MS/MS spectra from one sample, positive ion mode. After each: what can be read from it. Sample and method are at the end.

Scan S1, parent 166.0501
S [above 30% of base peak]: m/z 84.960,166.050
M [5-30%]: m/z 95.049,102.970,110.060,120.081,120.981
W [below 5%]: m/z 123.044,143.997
Reads as calcium adduct ion (CaC2H12N3O3+). tR 79 s.

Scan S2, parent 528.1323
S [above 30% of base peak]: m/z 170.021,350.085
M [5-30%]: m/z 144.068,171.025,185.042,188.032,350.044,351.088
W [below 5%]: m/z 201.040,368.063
Likely DIBOA + O-Hex-Hex, O=C1C(OC2OC(CO)C(OC3OC(CO)C(O)C(O)C3O)C(O)C2O)Oc2ccccc2N1O or a close isomer (C20H27NO14, [M+Na]+). Class: Benzoxazines. This ion alone may not settle the call. tR 79 s.
Assigned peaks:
  170.021: C8H5NNaO2+
  185.042: C6H10NaO5+
  188.032: C8H7NNaO3+
  201.040: C8H9O6+
  350.085: C14H17NNaO8+

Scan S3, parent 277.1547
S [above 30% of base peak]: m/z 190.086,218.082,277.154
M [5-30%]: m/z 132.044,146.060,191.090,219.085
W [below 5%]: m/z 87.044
Likely formula C15H21N2O3 ([M]+, ion C15H21N2O3+). tR 80 s.
Possible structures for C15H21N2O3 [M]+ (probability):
  C[N+](C)(C)CCOC(=O)CC1C(=O)Nc2ccccc21 (in silico), p=0.13
  none of these, p=0.87
Assigned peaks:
  87.044: C4H7O2+
  132.044: C8H6NO+
  146.060: C9H8NO+
  190.086: C11H12NO2+ (C4H9NO lost)
  218.082: C12H12NO3+ (C3H9N lost)
  277.154: C15H21N2O3+ precursor

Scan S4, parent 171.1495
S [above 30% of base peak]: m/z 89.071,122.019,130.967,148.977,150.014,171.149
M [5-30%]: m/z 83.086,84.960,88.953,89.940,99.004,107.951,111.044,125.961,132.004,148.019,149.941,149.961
Ion formula probably C9H19N2O+. This scan alone may not settle the call. Much of the strong signal is not assigned to this ion. tR 83 s.

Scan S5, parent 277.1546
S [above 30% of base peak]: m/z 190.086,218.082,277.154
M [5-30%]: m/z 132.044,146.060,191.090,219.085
Likely formula C15H21N2O3 ([M]+, ion C15H21N2O3+). tR 86 s.
Possible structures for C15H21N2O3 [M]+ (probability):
  C[N+](C)(C)CCOC(=O)CC1C(=O)Nc2ccccc21 (in silico), p=0.13
  none of these, p=0.87
Assigned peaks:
  132.044: C8H6NO+
  146.060: C9H8NO+
  190.086: C11H12NO2+ (C4H9NO lost)
  218.082: C12H12NO3+ (C3H9N lost)
  277.154: C15H21N2O3+ precursor

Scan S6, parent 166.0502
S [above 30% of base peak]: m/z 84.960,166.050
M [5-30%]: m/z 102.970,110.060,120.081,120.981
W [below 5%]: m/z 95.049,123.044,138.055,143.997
Reads as calcium adduct ion (CaC2H12N3O3+). tR 86 s.

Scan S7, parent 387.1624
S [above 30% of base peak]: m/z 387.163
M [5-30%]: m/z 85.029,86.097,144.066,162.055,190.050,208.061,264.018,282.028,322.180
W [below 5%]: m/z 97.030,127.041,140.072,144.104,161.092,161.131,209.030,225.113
Low-mass fragments fit 161.092 C6H13N2O3+, 144.066 C6H10NO3+, 86.097 C5H12N+. tR 86 s.

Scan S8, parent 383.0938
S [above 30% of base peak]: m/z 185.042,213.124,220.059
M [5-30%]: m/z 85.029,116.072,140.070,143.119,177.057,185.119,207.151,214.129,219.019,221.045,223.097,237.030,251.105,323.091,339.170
Ion formula probably C15H20NaO10+. This scan alone may not settle the call. tR 86 s.

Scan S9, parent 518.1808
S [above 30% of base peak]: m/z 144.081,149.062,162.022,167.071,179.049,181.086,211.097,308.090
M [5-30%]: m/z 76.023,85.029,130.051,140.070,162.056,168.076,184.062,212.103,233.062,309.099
Likely formula C21H31N3O10S ([M+H]+, ion C21H32N3O10S+). tR 87 s.
Possible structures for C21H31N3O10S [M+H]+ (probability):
  COc1cc(C(CCO)SCC(NC(=O)CCC(N)C(=O)O)C(=O)NCC(=O)O)cc(OC)c1O (in silico), p=0.22
  none of these, p=0.78
Assigned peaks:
  76.023: C2H6NS+
  85.029: C4H5O2+
  130.051: C5H8NO3+
  140.070: C7H10NO2+
  144.081: C10H10N+
  162.022: C5H8NO3S+
  167.071: C9H11O3+
  181.086: C10H13O3+
  211.097: C11H15O4+

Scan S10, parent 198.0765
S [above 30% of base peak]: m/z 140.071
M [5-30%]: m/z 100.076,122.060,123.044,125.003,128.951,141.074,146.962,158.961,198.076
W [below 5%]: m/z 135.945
Likely formula C9H11NO4 ([M+H]+, ion C9H12NO4+). This scan alone may not settle the call. tR 88 s.
Possible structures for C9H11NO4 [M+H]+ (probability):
  2-hydroxy-N-(2-hydroxy-4-methoxyphenyl)acetamide, COc1ccc(NC(=O)CO)c(O)c1, p=0.15
  none of these, p=0.85
Assigned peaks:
  100.076: C5H10NO+ (C4H2O3 lost)
  122.060: C7H8NO+ (C2H4O3 lost)
  123.044: C7H7O2+ (C2H5NO2 lost)
  140.071: C7H10NO2+ (C2H2O2 lost)
  198.076: C9H12NO4+ precursor

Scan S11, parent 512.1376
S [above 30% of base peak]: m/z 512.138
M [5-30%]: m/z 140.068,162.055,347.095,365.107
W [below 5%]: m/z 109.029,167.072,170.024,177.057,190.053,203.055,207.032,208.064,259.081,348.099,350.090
Ion formula probably C20H27NNaO13+. tR 91 s.
Assigned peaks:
  109.029: C6H5O2+
  140.068: C5H11NNaO2+
  162.055: C9H8NO2+
  203.055: C8H11O6+
  259.081: C11H15O7+
  347.095: C12H20NaO10+
  512.138: C20H27NNaO13+ precursor

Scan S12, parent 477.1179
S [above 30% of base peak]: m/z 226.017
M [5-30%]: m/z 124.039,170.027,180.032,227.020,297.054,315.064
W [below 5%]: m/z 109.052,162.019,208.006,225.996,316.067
Likely formula C18H24N2O11S ([M+H]+, ion C18H25N2O11S+). tR 91 s.
Assigned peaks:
  124.039: C6H6NO2+
  170.027: C7H8NO2S+
  208.006: C9H6NO3S+
  226.017: C9H8NO4S+
  297.054: C12H13N2O5S+
  315.064: C12H15N2O6S+

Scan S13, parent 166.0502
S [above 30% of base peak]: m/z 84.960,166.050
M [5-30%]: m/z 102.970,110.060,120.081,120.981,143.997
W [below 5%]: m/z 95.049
Reads as calcium adduct ion (CaC2H12N3O3+). tR 91 s.

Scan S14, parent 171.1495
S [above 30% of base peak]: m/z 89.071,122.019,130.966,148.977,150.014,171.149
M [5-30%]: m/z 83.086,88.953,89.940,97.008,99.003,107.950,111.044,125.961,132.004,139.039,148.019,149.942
Ion formula probably C9H19N2O+. This spectrum alone may not be enough to confirm it. Much of the strong signal is not assigned to this ion. tR 96 s.

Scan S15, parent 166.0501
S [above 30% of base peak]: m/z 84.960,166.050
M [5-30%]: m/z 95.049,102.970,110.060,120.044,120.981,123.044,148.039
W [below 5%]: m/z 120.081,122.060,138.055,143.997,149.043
Ion formula probably C8H8NO3+. tR 97 s.

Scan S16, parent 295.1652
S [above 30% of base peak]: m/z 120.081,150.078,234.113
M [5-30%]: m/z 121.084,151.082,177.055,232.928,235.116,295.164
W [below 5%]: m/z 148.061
Composition C15H23N2O4+; not identified further. Class: Carboxylic acids and derivatives. This scan alone may not settle the call. tR 99 s.
Assigned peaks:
  120.081: C8H10N+
  148.061: C5H10NO4+
  177.055: C10H9O3+
  234.113: C13H16NO3+ (C2H7NO lost)
  295.164: C15H23N2O4+ precursor

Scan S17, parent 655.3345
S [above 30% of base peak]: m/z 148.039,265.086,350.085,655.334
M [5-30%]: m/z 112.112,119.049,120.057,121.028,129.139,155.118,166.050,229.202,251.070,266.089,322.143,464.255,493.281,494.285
Likely formula C34H46N4O9 ([M+H]+, ion C34H47N4O9+). tR 102 s.
Assigned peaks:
  112.112: C7H14N+
  119.049: C8H7O+
  120.057: C8H8O+•
  121.028: C7H5O2+
  129.139: C7H17N2+
  148.039: C8H6NO2+
  155.118: C8H15N2O+
  166.050: C8H8NO3+
  229.202: C11H25N4O+
  251.070: C16H11O3+
  265.086: C17H13O3+
  322.143: C20H20NO3+
  464.255: C27H34N3O4+
  493.281: C28H37N4O4+
  655.334: C34H47N4O9+ precursor

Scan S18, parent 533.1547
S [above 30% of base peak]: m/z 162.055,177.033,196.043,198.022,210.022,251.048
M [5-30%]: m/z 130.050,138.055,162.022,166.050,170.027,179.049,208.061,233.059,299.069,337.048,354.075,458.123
Likely formula C20H28N4O11S ([M+H]+, ion C20H29N4O11S+). Class: Carboxylic acids and derivatives. tR 103 s.
Assigned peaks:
  130.050: C5H8NO3+
  138.055: C7H8NO2+
  162.022: C5H8NO3S+
  162.055: C9H8NO2+
  166.050: C8H8NO3+
  170.027: C7H8NO2S+
  196.043: C9H10NO2S+
  198.022: C8H8NO3S+
  208.061: C10H10NO4+
  210.022: C9H8NO3S+
  299.069: C12H15N2O5S+
  337.048: C14H13N2O6S+
  354.075: C14H16N3O6S+
  458.123: C18H24N3O9S+ (C2H5NO2 lost)

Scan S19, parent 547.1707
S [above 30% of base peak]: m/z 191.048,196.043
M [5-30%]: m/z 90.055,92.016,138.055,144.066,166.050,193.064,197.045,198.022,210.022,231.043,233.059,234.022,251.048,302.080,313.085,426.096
Ion formula probably C21H31N4O11S+. tR 103 s.
Assigned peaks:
  90.055: C3H8NO2+
  92.016: C2H6NOS+
  138.055: C7H8NO2+
  144.066: C6H10NO3+
  166.050: C8H8NO3+
  196.043: C9H10NO2S+
  198.022: C8H8NO3S+
  210.022: C9H8NO3S+
  234.022: C11H8NO3S+
  313.085: C13H17N2O5S+
  426.096: C17H20N3O8S+

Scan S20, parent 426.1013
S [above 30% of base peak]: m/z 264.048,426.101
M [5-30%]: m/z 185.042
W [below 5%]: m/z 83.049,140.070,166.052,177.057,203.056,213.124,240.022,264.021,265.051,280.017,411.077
Likely formula C16H21NO11 ([M+Na]+, ion C16H21NNaO11+). tR 105 s.
Possible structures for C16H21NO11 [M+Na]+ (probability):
  COc1ccc2c(c1OC)OC(OC1OC(CO)C(O)C(O)C1O)C(=O)N2O, p=0.12
  none of these, p=0.88
Assigned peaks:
  83.049: C5H7O+
  140.070: C7H10NO2+
  185.042: C6H10NaO5+
  203.056: C8H11O6+
  264.048: C10H11NNaO6+
  426.101: C16H21NNaO11+ precursor

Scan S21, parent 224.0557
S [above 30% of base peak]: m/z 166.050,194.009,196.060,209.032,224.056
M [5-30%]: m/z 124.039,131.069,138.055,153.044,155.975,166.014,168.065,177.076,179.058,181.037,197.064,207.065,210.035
Likely formula C10H9NO5 ([M+H]+, ion C10H10NO5+). tR 106 s.
Assigned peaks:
  124.039: C6H6NO2+
  138.055: C7H8NO2+ (C3H2O3 lost)
  166.014: C7H4NO4+ (C3H6O lost)
  166.050: C8H8NO3+ (C2H2O2 lost)
  168.065: C8H10NO3+ (C2O2 lost)
  179.058: C9H9NO3+•
  181.037: C8H7NO4+•
  196.060: C9H10NO4+ (CO lost)
  209.032: C9H7NO5+•
  224.056: C10H10NO5+ precursor

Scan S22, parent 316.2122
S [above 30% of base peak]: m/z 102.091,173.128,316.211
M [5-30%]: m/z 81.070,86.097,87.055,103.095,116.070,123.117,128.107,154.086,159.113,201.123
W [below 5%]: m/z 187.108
Ion formula probably C16H30NO5+. This scan alone may not settle the call. tR 107 s.
Assigned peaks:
  81.070: C6H9+
  86.097: C5H12N+
  102.091: C5H12NO+
  116.070: C5H10NO2+
  123.117: C9H15+
  128.107: C7H14NO+
  154.086: C8H12NO2+
  316.211: C16H30NO5+ precursor

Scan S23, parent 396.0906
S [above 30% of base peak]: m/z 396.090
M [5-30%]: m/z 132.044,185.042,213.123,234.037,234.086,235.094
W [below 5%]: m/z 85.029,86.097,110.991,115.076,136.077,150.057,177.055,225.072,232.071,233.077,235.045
Likely formula C15H19NO10 ([M+Na]+, ion C15H19NNaO10+). tR 107 s.
Possible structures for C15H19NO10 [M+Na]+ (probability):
  DIMBOA + O-Hex, COc1ccc2c(c1)OC(OC1OC(CO)C(O)C(O)C1O)C(=O)N2O, p=0.26
  none of these, p=0.74
Assigned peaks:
  85.029: C4H5O2+
  86.097: C5H12N+
  115.076: C6H11O2+
  132.044: C8H6NO+
  177.055: C10H9O3+
  185.042: C6H10NaO5+
  232.071: C11H13NaO4+•
  234.037: C9H9NNaO5+
  234.086: C11H15NaO4+•
  235.045: C8H11O8+
  235.094: C11H16NaO4+
  396.090: C15H19NNaO10+ precursor

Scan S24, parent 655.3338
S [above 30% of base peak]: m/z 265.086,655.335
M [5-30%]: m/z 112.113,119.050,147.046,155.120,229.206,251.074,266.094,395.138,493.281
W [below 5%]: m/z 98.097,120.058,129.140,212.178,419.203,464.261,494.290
Likely formula C34H46N4O9 ([M+H]+, ion C34H47N4O9+). tR 108 s.
Assigned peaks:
  98.097: C6H12N+
  119.050: C8H7O+
  265.086: C17H13O3+
  395.138: C22H21NO6+•
  419.203: C18H31N2O9+
  464.261: C20H38N3O9+
  493.281: C28H37N4O4+
  494.290: C30H40NO5+
  655.335: C34H47N4O9+ precursor

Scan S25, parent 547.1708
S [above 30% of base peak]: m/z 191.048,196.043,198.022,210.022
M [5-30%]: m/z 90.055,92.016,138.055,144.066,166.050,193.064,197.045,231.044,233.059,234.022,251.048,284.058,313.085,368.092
Ion formula probably C21H31N4O11S+. tR 108 s.
Assigned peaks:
  90.055: C3H8NO2+
  92.016: C2H6NOS+
  138.055: C7H8NO2+
  144.066: C6H10NO3+
  166.050: C8H8NO3+
  196.043: C9H10NO2S+
  198.022: C8H8NO3S+
  210.022: C9H8NO3S+
  234.022: C11H8NO3S+
  284.058: C12H14NO5S+
  313.085: C13H17N2O5S+
  368.092: C15H18N3O6S+

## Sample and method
Source: Zea mays
MS platform: Q-Exactive
Preparation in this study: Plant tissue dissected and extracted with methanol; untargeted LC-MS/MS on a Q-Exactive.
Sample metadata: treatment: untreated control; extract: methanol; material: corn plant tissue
Dataset: Corn-Bacillus Interaction V
Tags: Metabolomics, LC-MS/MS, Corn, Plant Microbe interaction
